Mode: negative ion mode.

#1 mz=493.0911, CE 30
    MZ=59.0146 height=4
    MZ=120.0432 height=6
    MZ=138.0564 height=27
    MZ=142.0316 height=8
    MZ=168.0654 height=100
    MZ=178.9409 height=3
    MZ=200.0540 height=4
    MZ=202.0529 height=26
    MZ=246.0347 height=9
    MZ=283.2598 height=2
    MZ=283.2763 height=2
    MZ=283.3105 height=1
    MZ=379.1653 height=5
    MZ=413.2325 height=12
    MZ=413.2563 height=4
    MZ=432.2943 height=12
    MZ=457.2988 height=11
Ion formula probably C18H25N2O10S2-. The spectrum may be mixed. It comes off at 190 s.
Annotated peaks: 138.0564: C7H8NO2-; 168.0654: C8H10NO3-; 202.0529: C8H12NO3S-

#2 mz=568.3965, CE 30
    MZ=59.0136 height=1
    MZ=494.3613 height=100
Likely formula C26H56NO6P ([M+CH3COO]-, ion C28H59NO8P-). Likely class: Glycerophospholipids. It comes off at 190 s.
Annotated peaks: 494.3613: C25H53NO6P- loss of C3H6O2

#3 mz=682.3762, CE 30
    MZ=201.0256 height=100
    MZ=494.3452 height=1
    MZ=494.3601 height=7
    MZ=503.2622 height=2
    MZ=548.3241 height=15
Formula candidates: C35H56NO12- 0.13. It comes off at 190 s.

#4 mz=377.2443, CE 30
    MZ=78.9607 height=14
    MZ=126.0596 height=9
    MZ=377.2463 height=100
Ion formula probably C19H38O5P-. Another ion of the same compound would help confirm this. It comes off at 191 s.

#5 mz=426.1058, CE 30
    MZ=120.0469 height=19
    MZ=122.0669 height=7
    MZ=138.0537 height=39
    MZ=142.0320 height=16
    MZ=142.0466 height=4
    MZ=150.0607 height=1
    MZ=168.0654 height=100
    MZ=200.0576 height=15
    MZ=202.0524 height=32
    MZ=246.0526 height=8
Formula candidates: C15H24NO11S- 0.33. It comes off at 191 s.

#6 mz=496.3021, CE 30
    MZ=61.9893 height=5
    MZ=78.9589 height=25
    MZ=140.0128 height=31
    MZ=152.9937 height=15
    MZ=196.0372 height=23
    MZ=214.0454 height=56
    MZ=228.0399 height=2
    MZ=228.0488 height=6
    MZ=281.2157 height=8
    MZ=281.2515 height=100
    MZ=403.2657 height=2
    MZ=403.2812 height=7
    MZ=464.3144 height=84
Ion formula probably C23H47NO8P-. It comes off at 191 s.

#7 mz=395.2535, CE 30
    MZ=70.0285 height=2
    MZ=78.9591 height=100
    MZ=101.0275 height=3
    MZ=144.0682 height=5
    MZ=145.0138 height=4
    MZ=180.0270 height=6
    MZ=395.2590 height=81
Ion formula probably C19H40O6P-. A better scan would help confirm this. It comes off at 192 s.
Annotated peaks: 78.9591: O3P-; 395.2590: precursor

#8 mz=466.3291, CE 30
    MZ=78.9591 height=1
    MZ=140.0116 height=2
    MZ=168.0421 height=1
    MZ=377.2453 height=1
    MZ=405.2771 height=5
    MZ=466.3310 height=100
A weak lead: LPE O-18:0, C23H50NO6P, [M-H]-. It comes off at 192 s.
Annotated peaks: 78.9591: O3P-; 140.0116: C2H7NO4P-; 168.0421: C4H11NO4P-; 377.2453: C19H38O5P- loss of C4H11NO; 405.2771: C21H42O5P- loss of C2H7NO; 466.3310: precursor

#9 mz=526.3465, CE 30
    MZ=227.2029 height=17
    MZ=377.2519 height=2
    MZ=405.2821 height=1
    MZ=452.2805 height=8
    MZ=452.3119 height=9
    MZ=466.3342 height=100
A weak lead: LPE O-18:0, C23H50NO6P, [M+CH3COO]-. Another ion of the same compound would help confirm this. It comes off at 192 s.
Annotated peaks: 227.2029: C14H27O2-; 452.2805: C21H43NO7P- loss of C4H10O; 452.3119: C22H47NO6P- loss of C3H6O2; 466.3342: C23H49NO6P- loss of C2H4O2

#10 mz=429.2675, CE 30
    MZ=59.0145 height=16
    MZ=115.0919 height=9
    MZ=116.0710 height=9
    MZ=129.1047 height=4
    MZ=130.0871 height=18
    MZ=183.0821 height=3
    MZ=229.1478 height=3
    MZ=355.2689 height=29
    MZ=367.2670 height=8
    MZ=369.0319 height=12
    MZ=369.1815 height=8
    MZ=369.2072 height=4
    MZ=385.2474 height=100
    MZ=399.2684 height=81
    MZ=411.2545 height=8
Neutral losses: C2H2O3 to 355.2689. Fragments with one fitting formula: 116.0710 C5H10NO2-, 59.0145 C2H3O2-. It comes off at 192 s.

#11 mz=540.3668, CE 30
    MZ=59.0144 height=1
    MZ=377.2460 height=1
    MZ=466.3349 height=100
Ion formula probably C26H55NO8P-. It comes off at 193 s.

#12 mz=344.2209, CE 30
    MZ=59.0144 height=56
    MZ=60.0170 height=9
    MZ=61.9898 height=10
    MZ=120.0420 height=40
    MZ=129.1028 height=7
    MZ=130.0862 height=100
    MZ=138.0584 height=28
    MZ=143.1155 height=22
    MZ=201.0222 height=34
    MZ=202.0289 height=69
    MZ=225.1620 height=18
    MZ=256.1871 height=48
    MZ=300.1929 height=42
Likely formula C16H31N3O5 ([M-H]-, ion C16H30N3O5-). Likely class: Polypeptides. A better scan would help confirm this. The spectrum may be mixed. It comes off at 193 s.
Possible structures for C16H31N3O5 [M-H]- (probability): Thr-Leu-Leu, CC(C)CC(NC(=O)C(CC(C)C)NC(=O)C(N)C(C)O)C(=O)O: 0.05; Thr-Leu-Ile, CCC(C)C(NC(=O)C(CC(C)C)NC(=O)C(N)C(C)O)C(=O)O: 0.04; Thr-Ile-Leu, CCC(C)C(NC(=O)C(N)C(C)O)C(=O)NC(CC(C)C)C(=O)O: 0.04; other: 0.87
Annotated peaks: 59.0144: C2H3O2-; 129.1028: C6H13N2O-; 130.0862: C6H12NO2-; 225.1620: C12H21N2O2-; 300.1929: C14H26N3O4- loss of C2H4O

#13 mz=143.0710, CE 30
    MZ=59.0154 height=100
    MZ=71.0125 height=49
Composition C7H11O3-; not identified further. A better scan would help confirm this. Much of the strong signal is not assigned to this ion. It comes off at 194 s.

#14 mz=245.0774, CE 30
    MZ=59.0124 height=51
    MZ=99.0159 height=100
Composition C9H13N2O6-; not identified further. A better scan would help confirm this. Much of the strong signal is not assigned to this ion. It comes off at 194 s.

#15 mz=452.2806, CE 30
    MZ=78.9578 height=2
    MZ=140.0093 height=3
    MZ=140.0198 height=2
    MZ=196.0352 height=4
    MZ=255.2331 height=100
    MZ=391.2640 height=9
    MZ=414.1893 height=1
Likely the lipid LPE 16:0 (C21H44NO7P, [M-H]-). It comes off at 194 s.
Annotated peaks: 255.2331: C16H31O2-; 391.2640: C20H40O5P- loss of CH3NO2

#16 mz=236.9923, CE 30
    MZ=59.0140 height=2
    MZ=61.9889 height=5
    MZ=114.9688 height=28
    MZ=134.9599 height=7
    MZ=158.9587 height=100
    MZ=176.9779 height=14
Likely inorganic or metal-containing ion. It comes off at 194 s.

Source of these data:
MS platform: ABI Sciex 6600 TripleTOF
Run type: pooled QC
Method: HILIC, negative mode
Sample metadata: chromatography: HILIC; ACQUITY UPLC BEH Amide (100 x 2.1mm,1.7um); material: Holobiont; sample source: holobiont
Data set: Lineage-Specific Thermal Tolerance Mechanisms in Stony and Soft Corals: Insights from Photophysiology and Metabolomics
Repository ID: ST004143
